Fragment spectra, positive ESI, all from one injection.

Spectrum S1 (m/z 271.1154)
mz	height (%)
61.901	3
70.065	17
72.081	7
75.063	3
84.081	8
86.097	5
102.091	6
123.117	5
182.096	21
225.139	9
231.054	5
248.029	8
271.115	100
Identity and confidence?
Low-mass fragments fit 102.091 C5H12NO+, 86.097 C5H12N+, 84.081 C5H10N+, 72.081 C4H10N+, 70.065 C4H8N+. Possible markers: 86.097 (leucine or isoleucine immonium), 84.081 (lysine or pipecolate immonium), 70.065 (proline immonium). Eluted at 2.7 min.

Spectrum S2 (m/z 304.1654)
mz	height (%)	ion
70.066	5	C4H8N+
72.081	42	C4H10N+
84.081	5	C5H10N+
86.097	2
98.060	2
116.071	9	C5H10NO2+
127.087	2
130.065	16	C9H8N+
132.081	27	C9H10N+
144.081	32	C10H10N+
146.060	5	C9H8NO+
158.118	4
159.092	100	C10H11N2+
160.095	4
170.060	20	C11H8NO+
187.086	2
188.071	25	C11H10NO2+
205.098	14	C11H13N2O2+ (C5H9NO lost)
259.144	6	C15H19N2O2+ (CH3NO lost)
287.139	46	C16H19N2O3+ (NH3 lost)
304.170	9
Best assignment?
Likely tryptophylvaline, CC(C)C(NC(=O)C(N)Cc1c[nH]c2ccccc12)C(=O)O or a close isomer (C16H21N3O3, [M+H]+). Class: Carboxylic acids and derivatives. (p = 0.74). Eluted at 2.3 min.
Possible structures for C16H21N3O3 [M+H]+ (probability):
0.74 tryptophylvaline, CC(C)C(NC(=O)C(N)Cc1c[nH]c2ccccc12)C(=O)O
0.26 other

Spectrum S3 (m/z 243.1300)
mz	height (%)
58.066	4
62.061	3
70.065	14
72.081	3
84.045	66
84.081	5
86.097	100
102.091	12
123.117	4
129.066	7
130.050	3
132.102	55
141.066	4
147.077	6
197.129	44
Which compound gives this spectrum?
Low-mass fragments fit 147.077 C5H11N2O3+, 132.102 C6H14NO2+, 102.091 C5H12NO+, 86.097 C5H12N+, 70.065 C4H8N+. Possible markers: 86.097 (leucine or isoleucine immonium). Eluted at 2.3 min.

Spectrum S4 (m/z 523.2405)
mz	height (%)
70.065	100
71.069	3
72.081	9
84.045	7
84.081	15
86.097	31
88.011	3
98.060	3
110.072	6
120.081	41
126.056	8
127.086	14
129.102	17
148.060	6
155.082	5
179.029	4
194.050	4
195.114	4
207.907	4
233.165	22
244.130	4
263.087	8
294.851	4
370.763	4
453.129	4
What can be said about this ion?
Low-mass fragments fit 148.060 C5H10NO4+, 129.102 C6H13N2O+, 127.086 C6H11N2O+, 126.056 C6H8NO2+, 120.081 C8H10N+, 110.072 C5H8N3+, 86.097 C5H12N+, 84.081 C5H10N+, 84.045 C4H6NO+, 72.081 C4H10N+, 70.065 C4H8N+. Possible markers: 120.081 (phenylalanine immonium), 86.097 (leucine or isoleucine immonium), 70.065 (proline immonium). Eluted at 2.3 min.

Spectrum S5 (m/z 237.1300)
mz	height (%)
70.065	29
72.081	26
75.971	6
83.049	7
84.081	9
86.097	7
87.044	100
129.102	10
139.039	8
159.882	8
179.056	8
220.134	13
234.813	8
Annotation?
Low-mass fragments fit 129.102 C6H13N2O+, 83.049 C5H7O+. Eluted at 2.0 min.

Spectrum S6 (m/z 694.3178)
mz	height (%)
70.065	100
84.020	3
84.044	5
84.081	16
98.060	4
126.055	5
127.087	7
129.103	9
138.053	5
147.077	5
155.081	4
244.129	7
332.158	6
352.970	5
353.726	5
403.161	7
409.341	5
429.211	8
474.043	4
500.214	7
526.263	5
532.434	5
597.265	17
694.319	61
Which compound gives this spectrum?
Low-mass fragments fit 129.103 C6H13N2O+, 127.087 C6H11N2O+, 126.055 C6H8NO2+, 84.081 C5H10N+, 84.044 C4H6NO+, 70.065 C4H8N+. Possible markers: 84.081 (lysine or pipecolate immonium), 70.065 (proline immonium). Eluted at 2.4 min.

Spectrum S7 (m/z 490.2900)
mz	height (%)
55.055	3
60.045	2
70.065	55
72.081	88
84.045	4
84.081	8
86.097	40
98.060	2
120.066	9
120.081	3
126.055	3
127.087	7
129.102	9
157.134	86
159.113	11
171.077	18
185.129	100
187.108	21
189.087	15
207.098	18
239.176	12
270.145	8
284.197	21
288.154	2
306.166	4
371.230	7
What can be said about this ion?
Low-mass fragments fit 171.077 C7H11N2O3+, 159.113 C7H15N2O2+, 157.134 C8H17N2O+, 129.102 C6H13N2O+, 127.087 C6H11N2O+, 120.066 C4H10NO3+, 86.097 C5H12N+, 84.081 C5H10N+, 72.081 C4H10N+, 70.065 C4H8N+. Possible markers: 86.097 (leucine or isoleucine immonium), 70.065 (proline immonium). Eluted at 2.2 min.

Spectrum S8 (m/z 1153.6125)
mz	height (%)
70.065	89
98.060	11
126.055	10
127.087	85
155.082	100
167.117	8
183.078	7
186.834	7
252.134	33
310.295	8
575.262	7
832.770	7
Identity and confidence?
Low-mass fragments fit 155.082 C7H11N2O2+, 127.087 C6H11N2O+, 126.055 C6H8NO2+, 98.060 C5H8NO+, 70.065 C4H8N+. Possible markers: 70.065 (proline immonium). Eluted at 2.1 min.

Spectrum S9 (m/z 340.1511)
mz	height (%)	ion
69.070	4
70.065	8	C4H8N+
72.081	3
84.045	100	C4H6NO+
84.081	6	C5H10N+
86.097	51	C5H12N+
115.050	4	C4H7N2O2+
138.091	6	C8H12NO+
139.050	6	C6H7N2O2+
155.118	8	C8H15N2O+
166.086	3
181.061	13	C8H9N2O3+
183.113	22	C9H15N2O2+
209.056	16	C9H9N2O4+
226.083	5	C9H12N3O4+
294.145	34	C14H20N3O4+ (CH2O2 lost)
Annotation?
Best ion formula, uncertain: C15H22N3O6+. (p = 0.58). Eluted at 2.1 min.

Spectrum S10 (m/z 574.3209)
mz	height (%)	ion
70.065	55	C4H8N+
72.081	3
84.045	4
84.081	10	C5H10N+
86.097	100	C5H12N+
98.060	2
126.055	2
127.087	9	C6H11N2O+
129.102	9	C6H13N2O+
143.118	11	C7H15N2O+
147.076	2
155.082	7	C7H11N2O2+
157.134	28	C8H17N2O+
171.113	3
172.072	13	C6H10N3O3+
185.129	4	C9H17N2O2+
195.113	2
215.115	3
219.134	3
225.197	10	C13H25N2O+
228.135	3
240.136	3
243.108	13	C8H19O8+
244.129	3
253.191	3
257.161	22	C11H21N4O3+
285.155	16	C11H25O8+
328.199	9	C14H26N5O4+
356.194	21	C15H26N5O5+
390.201	2
441.285	8
469.274	3
Which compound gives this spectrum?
Ion C24H44N7O9+, likely [M+H]+ of C24H43N7O9; structure open. (p = 0.87). Eluted at 2.3 min.

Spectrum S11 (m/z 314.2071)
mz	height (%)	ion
60.045	3
69.070	2
70.066	22	C4H8N+
72.081	11	C4H10N+
84.044	5	C4H6NO+
84.081	11	C5H10N+
86.097	100	C5H12N+
87.055	4
111.057	3
120.081	5	C8H10N+
125.095	3
160.964	3
173.095	3
173.129	52	C8H17N2O2+
188.162	3
197.129	4
201.123	24	C9H17N2O3+
What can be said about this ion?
Best ion formula, uncertain: C15H28N3O4+. (p = 0.68). Eluted at 2.5 min.

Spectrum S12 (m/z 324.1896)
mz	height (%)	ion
70.066	29	C4H8N+
71.069	3
72.081	20	C4H10N+
84.045	4	C4H6NO+
84.081	20	C5H10N+
86.097	21	C5H12N+
116.071	5	C5H10NO2+
129.103	4	C6H13N2O+
140.068	5	C5H11NNaO2+
181.134	3	C10H17N2O+
212.871	3
225.122	41	C9H18N2NaO3+ (C5H9NO lost)
307.166	5
324.190	100	C14H27N3NaO4+ precursor
What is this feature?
Best ion formula, uncertain: C14H27N3NaO4+. (p = 0.61). Eluted at 2.2 min.

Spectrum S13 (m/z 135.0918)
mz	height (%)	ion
51.027	5
55.018	7
79.054	64	C6H7+ (C2H4N2 lost)
91.054	50	C7H7+ (CH4N2 lost)
93.070	45	C7H9+ (CH2N2 lost)
105.070	9
107.049	15
107.086	68
115.054	7
117.070	15
119.049	11
135.092	100	C8H11N2+ precursor
Annotation?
The ion is C8H11N2+. (p = 0.95). Eluted at 2.2 min.

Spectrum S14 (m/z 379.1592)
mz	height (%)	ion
70.065	33	C4H8N+
72.081	9	C4H10N+
84.044	3
84.081	6	C5H10N+
86.096	5	C5H12N+
110.071	2
127.087	3
129.102	2
152.031	5	C5H7NNaO3+
197.103	2
220.069	2
232.140	5
248.065	14	C9H11N3NaO4+
249.048	28	C9H10N2NaO5+
266.075	100	C9H13N3NaO5+
267.078	6
379.159	83	C15H24N4NaO6+ precursor
What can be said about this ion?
Best ion formula, uncertain: C15H24N4NaO6+. (p = 0.54). Eluted at 2.1 min.

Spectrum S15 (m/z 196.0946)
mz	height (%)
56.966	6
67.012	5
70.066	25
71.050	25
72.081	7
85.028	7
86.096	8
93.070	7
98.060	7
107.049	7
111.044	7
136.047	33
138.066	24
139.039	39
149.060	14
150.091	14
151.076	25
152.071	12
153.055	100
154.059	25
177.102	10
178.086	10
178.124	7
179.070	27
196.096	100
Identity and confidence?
Low-mass fragments fit 152.071 C8H10NO2+, 138.066 C6H8N3O+, 98.060 C5H8NO+, 86.096 C5H12N+, 85.028 C4H5O2+, 72.081 C4H10N+, 71.050 C4H7O+, 70.066 C4H8N+. Possible markers: 70.066 (proline immonium). Eluted at 2.4 min.

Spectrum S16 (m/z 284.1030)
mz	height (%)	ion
70.065	45	C4H8N+
72.081	10
84.044	2
84.081	4
86.097	12
89.060	9
98.061	3
101.060	2
126.055	4	C6H8NO2+
133.086	7
187.108	31
223.110	14	C14H13N3+•
247.142	3
265.154	10
266.140	2
267.100	100	C15H13N3O2+•
268.103	3
284.103	53	C15H14N3O3+ precursor
Which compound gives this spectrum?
Best ion formula, uncertain: C15H14N3O3+. A better scan would help confirm this. (p = 0.74). Eluted at 2.5 min.

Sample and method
Species: Homo sapiens
Mass spectrometer: Q Exactive
Time: waking
Material: saliva
Extract: 80% methanol
Project: SEED - Saliva Dataset
